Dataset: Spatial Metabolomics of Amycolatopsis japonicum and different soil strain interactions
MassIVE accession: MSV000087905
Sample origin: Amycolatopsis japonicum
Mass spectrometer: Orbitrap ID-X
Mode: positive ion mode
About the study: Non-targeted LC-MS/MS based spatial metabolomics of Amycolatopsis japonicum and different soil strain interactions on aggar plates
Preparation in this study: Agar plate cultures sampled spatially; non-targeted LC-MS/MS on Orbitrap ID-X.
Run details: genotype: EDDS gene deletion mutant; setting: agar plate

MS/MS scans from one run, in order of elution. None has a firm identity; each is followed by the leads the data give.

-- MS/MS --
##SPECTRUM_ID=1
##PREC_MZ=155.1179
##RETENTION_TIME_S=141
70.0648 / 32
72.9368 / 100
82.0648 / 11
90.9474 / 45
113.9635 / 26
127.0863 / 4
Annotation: Ion formula probably C8H15N2O+. Much of the strong signal is not assigned to this ion.

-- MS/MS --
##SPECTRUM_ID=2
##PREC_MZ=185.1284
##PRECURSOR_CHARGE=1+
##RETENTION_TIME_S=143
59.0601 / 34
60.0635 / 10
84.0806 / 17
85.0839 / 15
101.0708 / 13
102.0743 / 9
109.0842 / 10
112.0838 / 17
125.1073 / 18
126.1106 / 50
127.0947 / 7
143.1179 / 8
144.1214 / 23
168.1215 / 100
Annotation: Ion formula probably C9H17N2O2+. Much of the strong signal is not assigned to this ion.

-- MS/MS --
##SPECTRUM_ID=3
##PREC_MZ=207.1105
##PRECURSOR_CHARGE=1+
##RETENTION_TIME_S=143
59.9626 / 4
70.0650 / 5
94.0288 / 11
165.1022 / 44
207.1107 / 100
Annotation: Ion C9H16N2NaO2+, likely [M+Na]+ of C9H16N2O2; structure open. This ion alone may not settle the call. (p = 0.76).
Peak formulas, by exact mass: 207.1107 = C9H16N2NaO2+ (precursor); 165.1022 = C9H13N2O+; 94.0288 = C5H4NO+; 70.0650 = C4H8N+

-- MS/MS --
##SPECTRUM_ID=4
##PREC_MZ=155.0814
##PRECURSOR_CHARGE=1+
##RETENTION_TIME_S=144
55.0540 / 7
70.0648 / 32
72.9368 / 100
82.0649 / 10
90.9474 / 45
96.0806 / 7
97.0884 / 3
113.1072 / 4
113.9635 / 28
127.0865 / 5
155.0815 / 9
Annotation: Ion formula probably C7H11N2O2+. Much of the strong signal is not assigned to this ion.

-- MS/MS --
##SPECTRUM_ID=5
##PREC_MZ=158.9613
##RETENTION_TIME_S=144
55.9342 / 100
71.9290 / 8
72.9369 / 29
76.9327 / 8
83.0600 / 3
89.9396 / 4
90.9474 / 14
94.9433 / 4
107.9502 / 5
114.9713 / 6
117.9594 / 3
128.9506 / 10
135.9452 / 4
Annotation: Reads as inorganic or metal-containing ion. (p = 0.80)

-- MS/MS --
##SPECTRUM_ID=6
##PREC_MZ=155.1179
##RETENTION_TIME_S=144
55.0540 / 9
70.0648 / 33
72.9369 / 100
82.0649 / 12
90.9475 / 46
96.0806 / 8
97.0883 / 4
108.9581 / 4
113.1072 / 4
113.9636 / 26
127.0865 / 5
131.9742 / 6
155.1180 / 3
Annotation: Ion formula probably C8H15N2O+. Much of the strong signal is not assigned to this ion.

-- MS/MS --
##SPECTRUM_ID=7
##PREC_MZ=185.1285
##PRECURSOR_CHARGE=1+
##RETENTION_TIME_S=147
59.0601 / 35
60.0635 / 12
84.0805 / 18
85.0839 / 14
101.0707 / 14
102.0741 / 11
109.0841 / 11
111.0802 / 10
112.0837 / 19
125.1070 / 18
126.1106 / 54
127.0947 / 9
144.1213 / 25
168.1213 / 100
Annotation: Ion formula probably C9H17N2O2+. Much of the strong signal is not assigned to this ion.

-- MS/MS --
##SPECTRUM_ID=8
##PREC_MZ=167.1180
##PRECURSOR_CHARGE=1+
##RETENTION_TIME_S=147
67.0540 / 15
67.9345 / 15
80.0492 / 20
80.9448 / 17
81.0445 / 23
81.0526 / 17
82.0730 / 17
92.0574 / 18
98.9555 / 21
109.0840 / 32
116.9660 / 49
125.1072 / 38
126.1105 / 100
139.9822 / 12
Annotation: Ion formula probably C9H15N2O+. Much of the strong signal is not assigned to this ion.

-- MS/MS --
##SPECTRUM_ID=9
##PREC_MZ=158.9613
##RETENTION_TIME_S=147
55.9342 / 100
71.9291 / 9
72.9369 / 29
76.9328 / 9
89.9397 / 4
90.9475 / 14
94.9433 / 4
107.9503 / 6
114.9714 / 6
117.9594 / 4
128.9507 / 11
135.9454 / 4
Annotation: Reads as inorganic or metal-containing ion. (p = 0.80)

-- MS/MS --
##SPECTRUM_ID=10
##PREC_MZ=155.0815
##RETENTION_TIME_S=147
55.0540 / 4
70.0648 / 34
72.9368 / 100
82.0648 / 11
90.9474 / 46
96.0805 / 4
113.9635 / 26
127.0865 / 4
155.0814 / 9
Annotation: Ion formula probably C7H11N2O2+. Much of the strong signal is not assigned to this ion.

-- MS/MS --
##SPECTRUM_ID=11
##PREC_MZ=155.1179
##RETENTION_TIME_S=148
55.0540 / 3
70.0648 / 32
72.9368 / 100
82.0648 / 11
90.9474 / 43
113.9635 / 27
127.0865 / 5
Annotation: Ion formula probably C8H15N2O+. Much of the strong signal is not assigned to this ion.

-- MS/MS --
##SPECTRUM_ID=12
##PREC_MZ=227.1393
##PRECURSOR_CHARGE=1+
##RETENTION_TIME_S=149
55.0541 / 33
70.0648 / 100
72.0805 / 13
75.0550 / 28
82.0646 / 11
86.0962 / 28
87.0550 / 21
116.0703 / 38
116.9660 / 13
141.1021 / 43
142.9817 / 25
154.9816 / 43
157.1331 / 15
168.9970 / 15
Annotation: Ion C11H19N2O3+, likely [M+H]+ of C11H18N2O3; structure open. (p = 0.72).
Peak formulas, by exact mass: 157.1331 = C8H17N2O+; 141.1021 = C7H13N2O+; 116.0703 = C5H10NO2+; 87.0550 = C3H7N2O+; 86.0962 = C5H12N+; 82.0646 = C5H8N+; 75.0550 = C2H7N2O+; 72.0805 = C4H10N+; 70.0648 = C4H8N+; 55.0541 = C4H7+

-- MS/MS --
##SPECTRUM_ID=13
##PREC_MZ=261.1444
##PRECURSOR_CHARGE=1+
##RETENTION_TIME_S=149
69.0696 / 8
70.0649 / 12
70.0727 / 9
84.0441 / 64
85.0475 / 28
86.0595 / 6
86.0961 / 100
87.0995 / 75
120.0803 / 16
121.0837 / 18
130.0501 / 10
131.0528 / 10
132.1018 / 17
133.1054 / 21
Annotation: [M+H]+ of C11H20N2O5; probably gamma-Glutamylleucine, CC(C)CC(NC(=O)CCC(N)C(=O)O)C(=O)O or a near isomer. Likely class: Carboxylic acids and derivatives. (p = 0.78).
Peak formulas, by exact mass: 132.1018 = C6H14NO2+; 130.0501 = C5H8NO3+; 120.0803 = C8H10N+; 86.0961 = C5H12N+; 86.0595 = C4H8NO+; 84.0441 = C4H6NO+; 70.0649 = C4H8N+; 69.0696 = C5H9+
Chance of each structure for C11H20N2O5 [M+H]+: gamma-Glutamylleucine, CC(C)CC(NC(=O)CCC(N)C(=O)O)C(=O)O (0.30); Glu-Leu, CC(C)CC(NC(=O)C(N)CCC(=O)O)C(=O)O (0.04); gamma-Glu-Ile, CCC(C)C(NC(=O)CCC(N)C(=O)O)C(=O)O (0.04); other (0.62)

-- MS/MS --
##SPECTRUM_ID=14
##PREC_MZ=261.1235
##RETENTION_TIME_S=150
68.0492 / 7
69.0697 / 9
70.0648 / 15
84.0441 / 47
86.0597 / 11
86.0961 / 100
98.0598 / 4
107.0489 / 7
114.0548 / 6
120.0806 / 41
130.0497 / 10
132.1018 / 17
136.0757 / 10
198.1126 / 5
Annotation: [M+H]+ of C14H16N2O3; probably cyclo(tyrosyl-prolyl), O=C1NC(Cc2ccc(O)cc2)C(=O)N2CCCC12 or a near isomer. Likely class: Carboxylic acids and derivatives. (p = 0.71).
Peak formulas, by exact mass: 136.0757 = C8H10NO+; 130.0497 = C5H8NO3+; 120.0806 = C8H10N+; 114.0548 = C5H8NO2+; 107.0489 = C7H7O+; 98.0598 = C5H8NO+; 86.0961 = C5H12N+; 86.0597 = C4H8NO+; 84.0441 = C4H6NO+; 70.0648 = C4H8N+; 69.0697 = C5H9+; 68.0492 = C4H6N+
Chance of each structure for C14H16N2O3 [M+H]+: cyclo(Phe-4-Hyp), O=C1C(Cc2ccccc2)N=C(O)C2CC(O)CN12 (0.28); cyclo(tyrosyl-prolyl), O=C1NC(Cc2ccc(O)cc2)C(=O)N2CCCC12 (0.25); cyclo(-L-Phe-D-6-Hyp), O=C1C(Cc2ccccc2)N=C(O)C2(O)CCCN12 (0.12); other (0.35)

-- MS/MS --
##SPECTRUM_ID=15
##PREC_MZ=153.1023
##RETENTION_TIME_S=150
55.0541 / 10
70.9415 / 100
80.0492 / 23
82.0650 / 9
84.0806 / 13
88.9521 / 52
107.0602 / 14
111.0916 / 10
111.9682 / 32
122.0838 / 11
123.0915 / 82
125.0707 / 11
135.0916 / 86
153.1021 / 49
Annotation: Ion C8H13N2O+, likely [M+H]+ of C8H12N2O; structure open. (p = 0.98).
Peak formulas, by exact mass: 153.1021 = C8H13N2O+ (precursor); 135.0916 = C8H11N2+; 125.0707 = C6H9N2O+; 123.0915 = C7H11N2+; 122.0838 = C7H10N2+•; 111.0916 = C6H11N2+; 107.0602 = C6H7N2+; 84.0806 = C5H10N+; 82.0650 = C5H8N+; 80.0492 = C5H6N+; 55.0541 = C4H7+
Chance of each structure for C8H12N2O [M+H]+: 2-(3,6-dimethylpyrazin-2-yl)ethanol, Cc1cnc(C)c(CCO)n1 (0.10); 2-(5,6-dimethylpyrazin-2-yl)ethanol, Cc1ncc(CCO)nc1C (0.06); Cc1cnc(CCO)c(C)n1 (in silico) (0.03); other (0.81)

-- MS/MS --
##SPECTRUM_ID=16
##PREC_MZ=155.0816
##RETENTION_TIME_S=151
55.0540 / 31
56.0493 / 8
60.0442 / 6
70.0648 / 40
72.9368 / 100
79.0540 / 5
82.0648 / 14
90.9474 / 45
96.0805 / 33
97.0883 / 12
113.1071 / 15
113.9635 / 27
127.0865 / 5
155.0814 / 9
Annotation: Ion formula probably C7H11N2O2+. Much of the strong signal is not assigned to this ion.

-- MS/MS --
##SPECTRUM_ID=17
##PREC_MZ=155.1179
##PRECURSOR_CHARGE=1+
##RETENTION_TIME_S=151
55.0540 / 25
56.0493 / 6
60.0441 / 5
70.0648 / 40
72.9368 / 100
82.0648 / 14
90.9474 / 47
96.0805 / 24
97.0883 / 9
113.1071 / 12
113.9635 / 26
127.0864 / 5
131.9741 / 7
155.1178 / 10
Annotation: Ion formula probably C8H15N2O+. Much of the strong signal is not assigned to this ion.

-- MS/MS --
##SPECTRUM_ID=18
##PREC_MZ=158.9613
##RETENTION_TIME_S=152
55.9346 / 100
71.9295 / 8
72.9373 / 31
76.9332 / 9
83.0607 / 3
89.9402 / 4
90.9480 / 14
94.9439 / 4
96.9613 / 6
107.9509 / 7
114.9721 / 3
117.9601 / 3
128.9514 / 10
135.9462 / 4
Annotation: Reads as inorganic or metal-containing ion. (p = 0.80)

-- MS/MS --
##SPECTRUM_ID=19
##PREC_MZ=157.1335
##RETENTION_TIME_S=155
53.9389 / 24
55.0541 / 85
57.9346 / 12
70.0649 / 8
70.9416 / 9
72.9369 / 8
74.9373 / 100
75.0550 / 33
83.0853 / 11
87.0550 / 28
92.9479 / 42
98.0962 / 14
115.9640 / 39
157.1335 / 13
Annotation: Ion C8H17N2O+, likely [M+H]+ of C8H16N2O; structure open. Much of the strong signal is not assigned to this ion.

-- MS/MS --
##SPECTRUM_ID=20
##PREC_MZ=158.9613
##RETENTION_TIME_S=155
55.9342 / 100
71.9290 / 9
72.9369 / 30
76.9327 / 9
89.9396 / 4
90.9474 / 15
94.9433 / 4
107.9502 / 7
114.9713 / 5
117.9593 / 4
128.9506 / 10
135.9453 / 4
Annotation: Reads as inorganic or metal-containing ion. (p = 0.80)

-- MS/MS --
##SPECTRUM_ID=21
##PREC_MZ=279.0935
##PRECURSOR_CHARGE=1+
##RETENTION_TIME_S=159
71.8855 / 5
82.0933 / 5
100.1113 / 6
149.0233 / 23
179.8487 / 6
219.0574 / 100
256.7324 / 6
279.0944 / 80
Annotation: Ion formula probably C18H16OP+. This scan alone may not settle the call. Much of the strong signal is not assigned to this ion.

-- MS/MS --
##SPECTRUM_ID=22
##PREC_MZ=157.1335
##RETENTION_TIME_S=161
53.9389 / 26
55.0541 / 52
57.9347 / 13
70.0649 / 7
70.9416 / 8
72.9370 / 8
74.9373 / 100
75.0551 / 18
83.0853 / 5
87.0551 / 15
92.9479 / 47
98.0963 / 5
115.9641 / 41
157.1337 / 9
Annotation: Ion C8H17N2O+, likely [M+H]+ of C8H16N2O; structure open. Much of the strong signal is not assigned to this ion.

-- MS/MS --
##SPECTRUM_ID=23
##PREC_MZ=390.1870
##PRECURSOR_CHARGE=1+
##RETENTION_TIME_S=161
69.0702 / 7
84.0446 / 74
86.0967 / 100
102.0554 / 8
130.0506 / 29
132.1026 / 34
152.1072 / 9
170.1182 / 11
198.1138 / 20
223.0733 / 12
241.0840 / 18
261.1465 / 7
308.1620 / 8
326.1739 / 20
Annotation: [M+H]+ of C16H27N3O8; a weak lead is Glu-Glu-Leu, CC(C)CC(NC(=O)C(CCC(=O)O)NC(=O)C(N)CCC(=O)O)C(=O)O or something close to it. This scan alone may not settle the call. (p = 0.52).
Peak formulas, by exact mass: 241.0840 = C13H11N3O2+•; 170.1182 = C9H16NO2+; 152.1072 = C9H14NO+; 132.1026 = C6H14NO2+; 130.0506 = C5H8NO3+; 102.0554 = C4H8NO2+; 86.0967 = C5H12N+; 84.0446 = C4H6NO+; 69.0702 = C5H9+
Chance of each structure for C16H27N3O8 [M+H]+: Glu-Glu-Leu, CC(C)CC(NC(=O)C(CCC(=O)O)NC(=O)C(N)CCC(=O)O)C(=O)O (0.27); Glu-Glu-Ile, CCC(C)C(NC(=O)C(CCC(=O)O)NC(=O)C(N)CCC(=O)O)C(=O)O (0.05); other (0.68)

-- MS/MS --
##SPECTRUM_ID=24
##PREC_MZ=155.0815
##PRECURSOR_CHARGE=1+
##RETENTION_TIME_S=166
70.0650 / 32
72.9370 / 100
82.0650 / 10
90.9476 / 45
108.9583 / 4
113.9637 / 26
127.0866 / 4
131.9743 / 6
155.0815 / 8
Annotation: Ion formula probably C7H11N2O2+. Much of the strong signal is not assigned to this ion.

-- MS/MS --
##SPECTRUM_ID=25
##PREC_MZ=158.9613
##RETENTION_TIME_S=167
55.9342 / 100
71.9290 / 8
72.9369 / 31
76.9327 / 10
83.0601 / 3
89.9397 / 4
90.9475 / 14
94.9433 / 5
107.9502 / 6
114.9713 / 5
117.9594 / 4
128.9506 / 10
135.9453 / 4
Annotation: Reads as inorganic or metal-containing ion. (p = 0.80)

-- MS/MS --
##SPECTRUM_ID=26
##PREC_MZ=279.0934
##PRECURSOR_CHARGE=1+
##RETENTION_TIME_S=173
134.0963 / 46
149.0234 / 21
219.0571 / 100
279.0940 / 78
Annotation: Ion formula probably C18H16OP+. This scan alone may not settle the call. Much of the strong signal is not assigned to this ion.

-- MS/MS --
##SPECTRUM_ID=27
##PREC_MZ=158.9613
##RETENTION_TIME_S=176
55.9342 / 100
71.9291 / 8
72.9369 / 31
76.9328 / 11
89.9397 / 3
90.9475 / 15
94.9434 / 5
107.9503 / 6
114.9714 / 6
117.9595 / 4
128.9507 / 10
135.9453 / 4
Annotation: Reads as inorganic or metal-containing ion. (p = 0.80)

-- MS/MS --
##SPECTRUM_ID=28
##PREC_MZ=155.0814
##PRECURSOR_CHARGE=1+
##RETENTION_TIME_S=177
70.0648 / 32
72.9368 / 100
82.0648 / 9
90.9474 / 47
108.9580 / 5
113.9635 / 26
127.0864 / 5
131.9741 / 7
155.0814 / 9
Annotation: The ion is C7H11N2O2+. Much of the strong signal is not assigned to this ion.

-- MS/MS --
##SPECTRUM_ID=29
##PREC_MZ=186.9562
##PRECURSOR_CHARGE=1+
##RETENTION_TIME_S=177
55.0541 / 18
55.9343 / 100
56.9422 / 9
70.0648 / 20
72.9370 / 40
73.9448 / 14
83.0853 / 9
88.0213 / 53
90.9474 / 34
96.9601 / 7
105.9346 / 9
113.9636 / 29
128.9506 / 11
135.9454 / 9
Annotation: Reads as inorganic or metal-containing ion. (p = 0.80)
